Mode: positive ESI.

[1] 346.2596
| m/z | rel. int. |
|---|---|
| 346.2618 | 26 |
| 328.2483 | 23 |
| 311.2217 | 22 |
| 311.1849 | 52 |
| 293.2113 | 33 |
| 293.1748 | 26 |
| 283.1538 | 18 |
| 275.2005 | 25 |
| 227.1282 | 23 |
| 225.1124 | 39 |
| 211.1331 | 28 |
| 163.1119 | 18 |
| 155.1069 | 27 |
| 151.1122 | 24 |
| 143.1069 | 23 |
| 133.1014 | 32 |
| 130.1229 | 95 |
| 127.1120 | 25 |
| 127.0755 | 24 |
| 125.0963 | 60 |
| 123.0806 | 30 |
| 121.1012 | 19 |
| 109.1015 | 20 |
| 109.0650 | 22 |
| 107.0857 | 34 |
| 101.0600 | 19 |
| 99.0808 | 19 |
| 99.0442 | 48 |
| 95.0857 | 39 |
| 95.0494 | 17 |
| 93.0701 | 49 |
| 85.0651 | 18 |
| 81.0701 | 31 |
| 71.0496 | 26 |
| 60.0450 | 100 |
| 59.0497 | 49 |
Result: Tentative composition C18H36NO5+. A better scan would help confirm this. (p = 0.79). It comes off at 189 s.
Fragment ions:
m/z 59.0497 C3H7O+
m/z 71.0496 C4H7O+
m/z 81.0701 C6H9+
m/z 85.0651 C5H9O+
m/z 93.0701 C7H9+
m/z 95.0494 C6H7O+
m/z 95.0857 C7H11+
m/z 99.0442 C5H7O2+
m/z 99.0808 C6H11O+
m/z 101.0600 C5H9O2+
m/z 107.0857 C8H11+
m/z 109.0650 C7H9O+
m/z 109.1015 C8H13+
m/z 127.0755 C7H11O2+
m/z 127.1120 C8H15O+
m/z 143.1069 C8H15O2+
m/z 151.1122 C10H15O+
m/z 155.1069 C9H15O2+
m/z 163.1119 C11H15O+
m/z 275.2005 C18H27O2+
m/z 293.2113 C18H29O3+
m/z 311.2217 C18H31O4+
m/z 328.2483 C18H34NO4+
m/z 346.2618 C18H36NO5+ (precursor)

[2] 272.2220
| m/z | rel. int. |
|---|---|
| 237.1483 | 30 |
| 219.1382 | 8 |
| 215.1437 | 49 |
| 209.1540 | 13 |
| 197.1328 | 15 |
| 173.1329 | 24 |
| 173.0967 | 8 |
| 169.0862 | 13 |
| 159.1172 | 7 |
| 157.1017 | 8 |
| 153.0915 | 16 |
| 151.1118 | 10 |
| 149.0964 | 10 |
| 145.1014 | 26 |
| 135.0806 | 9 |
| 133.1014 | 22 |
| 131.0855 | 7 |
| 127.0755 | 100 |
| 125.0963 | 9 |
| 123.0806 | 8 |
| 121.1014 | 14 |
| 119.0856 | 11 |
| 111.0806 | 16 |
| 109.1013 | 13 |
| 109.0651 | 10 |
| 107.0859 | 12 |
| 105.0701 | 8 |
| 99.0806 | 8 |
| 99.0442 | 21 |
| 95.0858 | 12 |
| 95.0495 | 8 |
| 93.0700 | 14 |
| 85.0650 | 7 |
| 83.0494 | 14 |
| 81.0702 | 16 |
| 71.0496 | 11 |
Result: Likely formula C15H26O3 ([M+NH4]+, ion C15H30NO3+). (p = 0.81). It comes off at 191 s.
Fragment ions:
m/z 71.0496 C4H7O+
m/z 81.0702 C6H9+
m/z 83.0494 C5H7O+
m/z 85.0650 C5H9O+
m/z 93.0700 C7H9+
m/z 95.0495 C6H7O+
m/z 95.0858 C7H11+
m/z 99.0442 C5H7O2+
m/z 99.0806 C6H11O+
m/z 105.0701 C8H9+
m/z 107.0859 C8H11+
m/z 109.0651 C7H9O+
m/z 109.1013 C8H13+
m/z 111.0806 C7H11O+
m/z 119.0856 C9H11+
m/z 127.0755 C7H11O2+
m/z 131.0855 C10H11+
m/z 135.0806 C9H11O+
m/z 145.1014 C11H13+
m/z 149.0964 C10H13O+
m/z 159.1172 C12H15+
m/z 173.1329 C13H17+
m/z 209.1540 C13H21O2+

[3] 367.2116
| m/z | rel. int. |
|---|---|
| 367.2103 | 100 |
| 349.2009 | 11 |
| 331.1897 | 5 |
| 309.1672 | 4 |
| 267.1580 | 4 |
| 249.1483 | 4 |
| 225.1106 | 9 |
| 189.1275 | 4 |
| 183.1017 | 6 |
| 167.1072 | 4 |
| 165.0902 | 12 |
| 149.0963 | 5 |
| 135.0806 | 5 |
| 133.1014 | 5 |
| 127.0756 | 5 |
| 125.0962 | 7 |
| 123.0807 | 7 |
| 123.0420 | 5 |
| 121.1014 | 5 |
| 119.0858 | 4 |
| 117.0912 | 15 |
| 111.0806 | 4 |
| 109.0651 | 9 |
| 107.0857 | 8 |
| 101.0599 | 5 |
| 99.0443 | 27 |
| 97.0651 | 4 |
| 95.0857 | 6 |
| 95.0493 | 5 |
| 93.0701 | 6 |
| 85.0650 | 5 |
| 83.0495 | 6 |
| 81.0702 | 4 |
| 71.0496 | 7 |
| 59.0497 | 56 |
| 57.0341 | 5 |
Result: Tentative composition C20H31O6+. A better scan would help confirm this. (p = 0.65). It comes off at 192 s.
Fragment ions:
m/z 57.0341 C3H5O+
m/z 59.0497 C3H7O+
m/z 71.0496 C4H7O+
m/z 81.0702 C6H9+
m/z 83.0495 C5H7O+
m/z 85.0650 C5H9O+
m/z 93.0701 C7H9+
m/z 95.0493 C6H7O+
m/z 95.0857 C7H11+
m/z 97.0651 C6H9O+
m/z 99.0443 C5H7O2+
m/z 101.0599 C5H9O2+
m/z 107.0857 C8H11+
m/z 109.0651 C7H9O+
m/z 111.0806 C7H11O+
m/z 117.0912 C6H13O2+
m/z 119.0858 C9H11+
m/z 127.0756 C7H11O2+
m/z 135.0806 C9H11O+
m/z 149.0963 C10H13O+
m/z 165.0902 C10H13O2+
m/z 167.1072 C10H15O2+
m/z 183.1017 C10H15O3+
m/z 189.1275 C13H17O+
m/z 249.1483 C15H21O3+
m/z 267.1580 C15H23O4+
m/z 331.1897 C20H27O4+
m/z 349.2009 C20H29O5+
m/z 367.2103 C20H31O6+ (precursor)

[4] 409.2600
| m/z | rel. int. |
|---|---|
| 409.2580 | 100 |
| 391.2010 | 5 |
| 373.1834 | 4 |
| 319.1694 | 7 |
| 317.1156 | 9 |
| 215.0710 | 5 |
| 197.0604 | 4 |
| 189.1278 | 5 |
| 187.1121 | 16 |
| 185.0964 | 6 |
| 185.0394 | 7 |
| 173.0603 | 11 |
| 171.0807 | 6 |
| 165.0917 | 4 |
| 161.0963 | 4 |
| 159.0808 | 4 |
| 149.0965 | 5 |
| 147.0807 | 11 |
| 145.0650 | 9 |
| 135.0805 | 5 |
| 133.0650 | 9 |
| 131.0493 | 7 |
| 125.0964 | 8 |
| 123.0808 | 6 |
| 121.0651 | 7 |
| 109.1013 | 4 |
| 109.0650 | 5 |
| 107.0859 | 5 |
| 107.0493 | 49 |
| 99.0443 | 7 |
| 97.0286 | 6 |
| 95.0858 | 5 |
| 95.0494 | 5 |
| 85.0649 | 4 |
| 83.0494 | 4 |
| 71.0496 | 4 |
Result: Small ions: 109.1013 C8H13+, 107.0859 C8H11+, 95.0858 C7H11+, 71.0496 C4H7O+. Candidate ion formulas, none certain: C23H37O6+ (87% of fragment height). It comes off at 195 s.

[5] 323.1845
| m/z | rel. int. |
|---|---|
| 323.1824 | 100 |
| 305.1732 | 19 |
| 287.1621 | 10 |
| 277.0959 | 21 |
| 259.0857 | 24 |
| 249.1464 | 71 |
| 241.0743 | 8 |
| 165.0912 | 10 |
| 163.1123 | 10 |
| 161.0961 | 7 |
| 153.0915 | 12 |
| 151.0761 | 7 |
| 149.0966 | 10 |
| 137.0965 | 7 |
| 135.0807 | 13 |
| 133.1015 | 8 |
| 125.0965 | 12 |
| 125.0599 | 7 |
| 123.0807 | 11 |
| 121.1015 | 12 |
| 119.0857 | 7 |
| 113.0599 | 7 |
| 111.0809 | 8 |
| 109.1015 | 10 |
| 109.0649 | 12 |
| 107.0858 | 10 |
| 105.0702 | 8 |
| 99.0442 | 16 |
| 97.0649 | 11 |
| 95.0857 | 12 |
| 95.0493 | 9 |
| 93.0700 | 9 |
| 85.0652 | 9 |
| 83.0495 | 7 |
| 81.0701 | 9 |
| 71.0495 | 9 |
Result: Tentative composition C16H28NaO5+. A better scan would help confirm this. (p = 0.72). It comes off at 195 s.
Fragment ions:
m/z 71.0495 C4H7O+
m/z 81.0701 C6H9+
m/z 83.0495 C5H7O+
m/z 85.0652 C5H9O+
m/z 93.0700 C7H9+
m/z 95.0493 C6H7O+
m/z 95.0857 C7H11+
m/z 97.0649 C6H9O+
m/z 99.0442 C5H7O2+
m/z 105.0702 C8H9+
m/z 107.0858 C8H11+
m/z 109.0649 C7H9O+
m/z 109.1015 C8H13+
m/z 111.0809 C7H11O+
m/z 113.0599 C6H9O2+
m/z 119.0857 C9H11+
m/z 125.0599 C7H9O2+
m/z 135.0807 C9H11O+
m/z 137.0965 C9H13O+
m/z 149.0966 C10H13O+
m/z 151.0761 C9H11O2+
m/z 153.0915 C9H13O2+
m/z 161.0961 C11H13O+
m/z 163.1123 C11H15O+
m/z 165.0912 C10H13O2+
m/z 249.1464 C13H22NaO3+
m/z 305.1732 C16H26NaO4+
m/z 323.1824 C16H28NaO5+ (precursor)

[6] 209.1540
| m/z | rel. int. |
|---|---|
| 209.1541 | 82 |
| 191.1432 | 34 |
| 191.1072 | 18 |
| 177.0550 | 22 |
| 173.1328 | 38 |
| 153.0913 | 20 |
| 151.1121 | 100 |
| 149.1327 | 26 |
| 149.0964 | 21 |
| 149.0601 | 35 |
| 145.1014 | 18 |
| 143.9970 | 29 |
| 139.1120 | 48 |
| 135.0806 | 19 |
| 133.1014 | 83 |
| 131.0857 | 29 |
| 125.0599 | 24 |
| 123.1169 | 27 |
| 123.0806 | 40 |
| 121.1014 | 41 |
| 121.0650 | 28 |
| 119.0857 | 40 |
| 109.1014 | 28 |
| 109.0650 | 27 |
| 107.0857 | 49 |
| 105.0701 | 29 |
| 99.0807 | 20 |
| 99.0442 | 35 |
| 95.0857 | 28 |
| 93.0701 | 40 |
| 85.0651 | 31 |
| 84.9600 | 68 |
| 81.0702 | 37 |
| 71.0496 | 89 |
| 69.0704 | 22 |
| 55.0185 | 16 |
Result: Likely formula C13H20O2 ([M+H]+, ion C13H21O2+). (p = 0.78). It comes off at 198 s.
Fragment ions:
m/z 55.0185 C3H3O+
m/z 69.0704 C5H9+
m/z 71.0496 C4H7O+
m/z 81.0702 C6H9+
m/z 85.0651 C5H9O+
m/z 93.0701 C7H9+
m/z 95.0857 C7H11+
m/z 99.0442 C5H7O2+
m/z 99.0807 C6H11O+
m/z 105.0701 C8H9+
m/z 107.0857 C8H11+
m/z 109.0650 C7H9O+
m/z 109.1014 C8H13+
m/z 119.0857 C9H11+
m/z 121.0650 C8H9O+
m/z 123.1169 C9H15+
m/z 125.0599 C7H9O2+
m/z 131.0857 C10H11+
m/z 135.0806 C9H11O+
m/z 139.1120 C9H15O+
m/z 145.1014 C11H13+
m/z 149.0964 C10H13O+
m/z 149.1327 C11H17+
m/z 151.1121 C10H15O+
m/z 153.0913 C9H13O2+
m/z 173.1328 C13H17+
m/z 191.1432 C13H19O+
m/z 209.1541 C13H21O2+ (precursor)
Candidates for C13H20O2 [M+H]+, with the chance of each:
CC(=O)C=CC12OC1(C)CCCC2(C)C (0.10)
CC(=O)C=CC1C(C)=CC(O)CC1(C)C (0.06)
other (0.84)

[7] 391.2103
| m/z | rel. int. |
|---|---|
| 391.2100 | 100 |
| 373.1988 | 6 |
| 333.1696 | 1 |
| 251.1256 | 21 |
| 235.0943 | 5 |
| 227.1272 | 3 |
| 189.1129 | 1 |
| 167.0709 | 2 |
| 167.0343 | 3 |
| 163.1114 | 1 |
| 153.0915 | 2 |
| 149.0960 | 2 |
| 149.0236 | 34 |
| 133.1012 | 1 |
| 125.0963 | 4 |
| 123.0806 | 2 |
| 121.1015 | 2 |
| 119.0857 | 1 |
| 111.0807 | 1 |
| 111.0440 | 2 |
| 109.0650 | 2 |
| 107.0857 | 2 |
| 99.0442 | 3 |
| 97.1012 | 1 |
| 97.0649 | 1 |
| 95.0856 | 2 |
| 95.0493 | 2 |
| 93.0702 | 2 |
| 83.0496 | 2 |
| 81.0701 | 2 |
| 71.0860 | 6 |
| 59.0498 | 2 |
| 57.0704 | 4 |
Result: Likely formula C20H32O6 ([M+Na]+, ion C20H32NaO6+). (p = 0.75). It comes off at 204 s.
Fragment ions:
m/z 57.0704 C4H9+
m/z 59.0498 C3H7O+
m/z 71.0860 C5H11+
m/z 81.0701 C6H9+
m/z 83.0496 C5H7O+
m/z 93.0702 C7H9+
m/z 95.0493 C6H7O+
m/z 95.0856 C7H11+
m/z 97.0649 C6H9O+
m/z 97.1012 C7H13+
m/z 99.0442 C5H7O2+
m/z 107.0857 C8H11+
m/z 109.0650 C7H9O+
m/z 111.0440 C6H7O2+
m/z 111.0807 C7H11O+
m/z 119.0857 C9H11+
m/z 149.0236 C8H5O3+
m/z 149.0960 C10H13O+
m/z 153.0915 C9H13O2+
m/z 163.1114 C11H15O+
m/z 167.0343 C8H7O4+
m/z 167.0709 C9H11O3+
m/z 189.1129 C9H17O4+
m/z 227.1272 C12H19O4+
m/z 235.0943 C11H16NaO4+
m/z 251.1256 C12H20NaO4+
m/z 373.1988 C20H30NaO5+
m/z 391.2100 C20H32NaO6+ (precursor)

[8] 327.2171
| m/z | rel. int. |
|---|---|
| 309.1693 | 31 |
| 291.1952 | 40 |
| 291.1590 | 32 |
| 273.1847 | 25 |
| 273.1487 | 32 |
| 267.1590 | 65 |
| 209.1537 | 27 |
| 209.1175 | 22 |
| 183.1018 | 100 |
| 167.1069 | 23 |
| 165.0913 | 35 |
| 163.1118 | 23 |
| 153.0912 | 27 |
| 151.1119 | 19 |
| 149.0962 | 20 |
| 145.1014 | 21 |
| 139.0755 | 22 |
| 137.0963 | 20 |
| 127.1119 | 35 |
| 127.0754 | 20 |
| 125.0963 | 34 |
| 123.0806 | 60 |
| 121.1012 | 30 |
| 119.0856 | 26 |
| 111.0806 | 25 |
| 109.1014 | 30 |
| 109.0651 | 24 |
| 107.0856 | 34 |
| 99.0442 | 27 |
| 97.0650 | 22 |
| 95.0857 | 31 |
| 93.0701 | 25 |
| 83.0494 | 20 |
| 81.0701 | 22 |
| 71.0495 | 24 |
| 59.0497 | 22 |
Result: Likely formula C18H30O5 ([M+H]+, ion C18H31O5+). (p = 0.77). It comes off at 205 s.
Fragment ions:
m/z 59.0497 C3H7O+
m/z 71.0495 C4H7O+
m/z 81.0701 C6H9+
m/z 83.0494 C5H7O+
m/z 93.0701 C7H9+
m/z 95.0857 C7H11+
m/z 97.0650 C6H9O+
m/z 99.0442 C5H7O2+
m/z 107.0856 C8H11+
m/z 109.0651 C7H9O+
m/z 109.1014 C8H13+
m/z 111.0806 C7H11O+
m/z 119.0856 C9H11+
m/z 127.0754 C7H11O2+
m/z 127.1119 C8H15O+
m/z 137.0963 C9H13O+
m/z 139.0755 C8H11O2+
m/z 145.1014 C11H13+
m/z 149.0962 C10H13O+
m/z 151.1119 C10H15O+
m/z 153.0912 C9H13O2+
m/z 163.1118 C11H15O+
m/z 165.0913 C10H13O2+
m/z 167.1069 C10H15O2+
m/z 183.1018 C10H15O3+
m/z 209.1175 C12H17O3+
m/z 209.1537 C13H21O2+
m/z 267.1590 C15H23O4+
m/z 273.1847 C18H25O2+
m/z 291.1952 C18H27O3+

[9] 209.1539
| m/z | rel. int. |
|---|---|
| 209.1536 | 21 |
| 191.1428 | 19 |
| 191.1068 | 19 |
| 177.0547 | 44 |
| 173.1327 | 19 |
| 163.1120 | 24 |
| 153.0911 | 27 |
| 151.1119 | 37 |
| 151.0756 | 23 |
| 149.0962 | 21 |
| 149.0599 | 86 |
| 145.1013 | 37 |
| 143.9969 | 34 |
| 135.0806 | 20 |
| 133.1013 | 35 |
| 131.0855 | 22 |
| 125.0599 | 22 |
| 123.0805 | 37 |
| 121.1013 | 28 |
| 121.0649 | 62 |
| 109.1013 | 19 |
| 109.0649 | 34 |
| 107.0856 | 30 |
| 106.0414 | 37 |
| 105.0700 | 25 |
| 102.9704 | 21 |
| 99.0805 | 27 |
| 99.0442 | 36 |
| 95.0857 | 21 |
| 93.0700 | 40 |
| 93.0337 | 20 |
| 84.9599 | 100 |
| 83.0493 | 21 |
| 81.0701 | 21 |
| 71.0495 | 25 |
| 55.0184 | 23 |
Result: Likely formula C13H20O2 ([M+H]+, ion C13H21O2+). (p = 0.82). It comes off at 209 s.
Fragment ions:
m/z 55.0184 C3H3O+
m/z 71.0495 C4H7O+
m/z 81.0701 C6H9+
m/z 83.0493 C5H7O+
m/z 93.0337 C6H5O+
m/z 93.0700 C7H9+
m/z 95.0857 C7H11+
m/z 99.0442 C5H7O2+
m/z 99.0805 C6H11O+
m/z 105.0700 C8H9+
m/z 106.0414 C7H6O+•
m/z 107.0856 C8H11+
m/z 109.0649 C7H9O+
m/z 109.1013 C8H13+
m/z 121.0649 C8H9O+
m/z 125.0599 C7H9O2+
m/z 131.0855 C10H11+
m/z 135.0806 C9H11O+
m/z 145.1013 C11H13+
m/z 149.0962 C10H13O+
m/z 151.0756 C9H11O2+
m/z 151.1119 C10H15O+
m/z 153.0911 C9H13O2+
m/z 163.1120 C11H15O+
m/z 173.1327 C13H17+
m/z 191.1428 C13H19O+
m/z 209.1536 C13H21O2+ (precursor)

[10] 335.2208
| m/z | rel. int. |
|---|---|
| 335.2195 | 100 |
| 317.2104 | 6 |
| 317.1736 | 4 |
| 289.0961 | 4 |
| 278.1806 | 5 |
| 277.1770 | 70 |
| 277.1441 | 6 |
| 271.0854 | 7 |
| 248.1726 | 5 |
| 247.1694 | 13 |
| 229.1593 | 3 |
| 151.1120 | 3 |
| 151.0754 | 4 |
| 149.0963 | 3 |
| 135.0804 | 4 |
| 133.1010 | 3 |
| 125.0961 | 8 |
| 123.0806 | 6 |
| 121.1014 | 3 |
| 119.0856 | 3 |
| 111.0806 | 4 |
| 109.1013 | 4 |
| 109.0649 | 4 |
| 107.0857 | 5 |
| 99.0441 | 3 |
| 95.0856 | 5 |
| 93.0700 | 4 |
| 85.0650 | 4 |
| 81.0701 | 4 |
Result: Small ions: 109.1013 C8H13+, 107.0857 C8H11+, 95.0856 C7H11+, 93.0700 C7H9+, 81.0701 C6H9+. It comes off at 210 s.

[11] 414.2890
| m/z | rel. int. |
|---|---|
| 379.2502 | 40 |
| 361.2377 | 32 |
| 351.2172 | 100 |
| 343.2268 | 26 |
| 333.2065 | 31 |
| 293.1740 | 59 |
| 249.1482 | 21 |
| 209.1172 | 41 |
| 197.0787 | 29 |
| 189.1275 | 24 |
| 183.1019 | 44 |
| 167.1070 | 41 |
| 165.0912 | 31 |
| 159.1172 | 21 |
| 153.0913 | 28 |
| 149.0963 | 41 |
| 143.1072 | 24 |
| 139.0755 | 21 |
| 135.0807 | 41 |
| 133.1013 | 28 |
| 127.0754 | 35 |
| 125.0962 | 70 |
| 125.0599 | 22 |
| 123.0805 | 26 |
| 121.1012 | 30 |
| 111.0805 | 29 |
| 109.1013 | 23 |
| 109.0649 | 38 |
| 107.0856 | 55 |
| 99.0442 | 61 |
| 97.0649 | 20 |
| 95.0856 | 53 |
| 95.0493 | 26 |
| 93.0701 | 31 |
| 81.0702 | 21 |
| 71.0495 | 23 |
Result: Small ions: 159.1172 C12H15+, 143.1072 C8H15O2+, 109.1013 C8H13+, 107.0856 C8H11+, 95.0856 C7H11+, 93.0701 C7H9+, 81.0702 C6H9+, 71.0495 C4H7O+. It comes off at 212 s.

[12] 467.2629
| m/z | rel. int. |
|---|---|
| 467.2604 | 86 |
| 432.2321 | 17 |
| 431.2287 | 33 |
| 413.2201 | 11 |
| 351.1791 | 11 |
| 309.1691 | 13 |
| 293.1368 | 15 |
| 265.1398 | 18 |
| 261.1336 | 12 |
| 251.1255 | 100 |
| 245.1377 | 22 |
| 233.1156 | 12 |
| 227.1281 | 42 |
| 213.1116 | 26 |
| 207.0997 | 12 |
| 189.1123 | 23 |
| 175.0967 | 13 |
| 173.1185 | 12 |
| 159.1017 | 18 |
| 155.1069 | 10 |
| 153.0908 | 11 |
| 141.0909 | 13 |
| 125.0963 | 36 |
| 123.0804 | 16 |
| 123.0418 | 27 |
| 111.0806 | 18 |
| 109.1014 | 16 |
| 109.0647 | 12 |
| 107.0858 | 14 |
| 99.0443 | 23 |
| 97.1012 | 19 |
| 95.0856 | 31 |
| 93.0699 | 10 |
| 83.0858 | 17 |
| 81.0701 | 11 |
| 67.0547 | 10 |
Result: Likely formula C23H40O8 ([M+Na]+, ion C23H40NaO8+). A better scan would help confirm this. (p = 0.76). It comes off at 212 s.
Fragment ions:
m/z 67.0547 C5H7+
m/z 81.0701 C6H9+
m/z 83.0858 C6H11+
m/z 93.0699 C7H9+
m/z 95.0856 C7H11+
m/z 97.1012 C7H13+
m/z 99.0443 C5H7O2+
m/z 107.0858 C8H11+
m/z 109.0647 C7H9O+
m/z 109.1014 C8H13+
m/z 111.0806 C7H11O+
m/z 123.0418 C5H8NaO2+
m/z 141.0909 C8H13O2+
m/z 153.0908 C9H13O2+
m/z 155.1069 C9H15O2+
m/z 159.1017 C8H15O3+
m/z 173.1185 C9H17O3+
m/z 175.0967 C8H15O4+
m/z 189.1123 C9H17O4+
m/z 207.0997 C10H16NaO3+
m/z 213.1116 C11H17O4+
m/z 227.1281 C12H19O4+
m/z 233.1156 C12H18NaO3+
m/z 251.1255 C12H20NaO4+
m/z 261.1336 C12H21O6+
m/z 265.1398 C13H22NaO4+
m/z 293.1368 C14H22NaO5+
m/z 351.1791 C17H28NaO6+
m/z 467.2604 C23H40NaO8+ (precursor)

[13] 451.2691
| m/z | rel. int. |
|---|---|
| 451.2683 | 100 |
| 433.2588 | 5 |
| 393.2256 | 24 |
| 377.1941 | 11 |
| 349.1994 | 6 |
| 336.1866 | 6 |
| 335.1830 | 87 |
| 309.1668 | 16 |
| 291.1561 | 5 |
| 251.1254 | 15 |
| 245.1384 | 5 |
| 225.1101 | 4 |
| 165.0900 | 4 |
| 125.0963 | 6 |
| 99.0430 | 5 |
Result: Tentative composition C25H39O7+. A better scan would help confirm this. It comes off at 218 s.

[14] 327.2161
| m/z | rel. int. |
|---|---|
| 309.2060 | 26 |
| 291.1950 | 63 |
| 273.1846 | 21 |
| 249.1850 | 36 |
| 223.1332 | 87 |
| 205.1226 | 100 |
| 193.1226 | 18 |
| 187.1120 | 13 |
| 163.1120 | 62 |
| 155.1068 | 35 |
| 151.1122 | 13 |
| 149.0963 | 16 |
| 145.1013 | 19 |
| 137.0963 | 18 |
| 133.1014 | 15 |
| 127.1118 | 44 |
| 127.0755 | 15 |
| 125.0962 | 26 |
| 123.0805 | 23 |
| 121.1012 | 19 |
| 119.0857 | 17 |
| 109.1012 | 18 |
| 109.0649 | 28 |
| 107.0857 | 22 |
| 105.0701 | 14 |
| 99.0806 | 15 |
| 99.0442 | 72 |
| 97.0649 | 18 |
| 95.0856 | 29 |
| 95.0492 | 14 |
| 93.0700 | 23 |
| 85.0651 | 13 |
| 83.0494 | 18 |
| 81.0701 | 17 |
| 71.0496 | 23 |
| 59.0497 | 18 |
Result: Ion formula C18H31O5+; adduct and structure open. (p = 0.96). It comes off at 218 s.
Fragment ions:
m/z 59.0497 C3H7O+
m/z 71.0496 C4H7O+
m/z 81.0701 C6H9+
m/z 83.0494 C5H7O+
m/z 85.0651 C5H9O+
m/z 93.0700 C7H9+
m/z 95.0492 C6H7O+
m/z 95.0856 C7H11+
m/z 97.0649 C6H9O+
m/z 99.0442 C5H7O2+
m/z 99.0806 C6H11O+
m/z 105.0701 C8H9+
m/z 107.0857 C8H11+
m/z 109.0649 C7H9O+
m/z 109.1012 C8H13+
m/z 119.0857 C9H11+
m/z 127.0755 C7H11O2+
m/z 127.1118 C8H15O+
m/z 137.0963 C9H13O+
m/z 145.1013 C11H13+
m/z 149.0963 C10H13O+
m/z 151.1122 C10H15O+
m/z 155.1068 C9H15O2+
m/z 163.1120 C11H15O+
m/z 193.1226 C12H17O2+
m/z 223.1332 C13H19O3+
m/z 249.1850 C16H25O2+
m/z 273.1846 C18H25O2+
m/z 291.1950 C18H27O3+
m/z 309.2060 C18H29O4+

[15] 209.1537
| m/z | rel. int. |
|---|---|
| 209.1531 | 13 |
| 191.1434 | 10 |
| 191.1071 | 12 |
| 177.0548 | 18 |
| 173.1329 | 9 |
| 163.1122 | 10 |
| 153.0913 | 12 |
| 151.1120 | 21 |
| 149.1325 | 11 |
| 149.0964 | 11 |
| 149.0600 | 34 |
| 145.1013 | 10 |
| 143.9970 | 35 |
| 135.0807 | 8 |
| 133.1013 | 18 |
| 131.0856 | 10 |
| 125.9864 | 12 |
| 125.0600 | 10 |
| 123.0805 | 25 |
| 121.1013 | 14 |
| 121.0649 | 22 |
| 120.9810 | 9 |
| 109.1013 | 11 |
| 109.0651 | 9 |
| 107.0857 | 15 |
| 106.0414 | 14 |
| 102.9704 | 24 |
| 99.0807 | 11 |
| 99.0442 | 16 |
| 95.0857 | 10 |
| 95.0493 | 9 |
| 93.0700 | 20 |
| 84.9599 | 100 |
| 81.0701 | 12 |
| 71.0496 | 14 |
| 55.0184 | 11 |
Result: Likely formula C13H20O2 ([M+H]+, ion C13H21O2+). (p = 0.80). It comes off at 220 s.
Fragment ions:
m/z 55.0184 C3H3O+
m/z 71.0496 C4H7O+
m/z 81.0701 C6H9+
m/z 93.0700 C7H9+
m/z 95.0493 C6H7O+
m/z 95.0857 C7H11+
m/z 99.0442 C5H7O2+
m/z 99.0807 C6H11O+
m/z 106.0414 C7H6O+•
m/z 107.0857 C8H11+
m/z 109.0651 C7H9O+
m/z 109.1013 C8H13+
m/z 121.0649 C8H9O+
m/z 125.0600 C7H9O2+
m/z 131.0856 C10H11+
m/z 135.0807 C9H11O+
m/z 145.1013 C11H13+
m/z 149.0964 C10H13O+
m/z 149.1325 C11H17+
m/z 151.1120 C10H15O+
m/z 153.0913 C9H13O2+
m/z 163.1122 C11H15O+
m/z 173.1329 C13H17+
m/z 191.1434 C13H19O+
m/z 209.1531 C13H21O2+ (precursor)

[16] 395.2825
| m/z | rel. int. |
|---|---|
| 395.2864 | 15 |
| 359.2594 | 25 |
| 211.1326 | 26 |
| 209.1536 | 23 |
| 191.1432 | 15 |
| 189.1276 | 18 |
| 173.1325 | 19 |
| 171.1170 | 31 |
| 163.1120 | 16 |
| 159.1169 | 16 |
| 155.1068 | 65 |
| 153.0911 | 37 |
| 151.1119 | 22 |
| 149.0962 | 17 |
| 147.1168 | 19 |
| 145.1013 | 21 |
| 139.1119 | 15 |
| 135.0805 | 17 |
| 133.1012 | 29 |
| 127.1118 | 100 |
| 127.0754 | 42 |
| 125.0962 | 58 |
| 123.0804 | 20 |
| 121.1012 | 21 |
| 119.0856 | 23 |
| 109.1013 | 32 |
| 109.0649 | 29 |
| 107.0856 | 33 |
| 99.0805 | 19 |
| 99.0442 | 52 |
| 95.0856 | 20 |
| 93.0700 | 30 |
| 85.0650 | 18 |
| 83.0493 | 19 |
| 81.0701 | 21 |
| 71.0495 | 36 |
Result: Small ions: 173.1325 C13H17+, 171.1170 C13H15+, 159.1169 C12H15+, 147.1168 C11H15+, 145.1013 C11H13+, 119.0856 C9H11+, 109.1013 C8H13+, 107.0856 C8H11+, 95.0856 C7H11+, 93.0700 C7H9+, 81.0701 C6H9+, 71.0495 C4H7O+. Candidate ion formulas, none certain: C20H43O5S+ (96% of fragment height); C22H40N2O2P+ (96% of fragment height). It comes off at 225 s.

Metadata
Organism: Homo sapiens
Acquired on: Q Exactive
Clinical group: healthy
Material: arm skin
Extract: ethanol-water (9:1)
Method: C18 positive ESI, Q Exactive
Study: Amerindians UrbanizationGradient
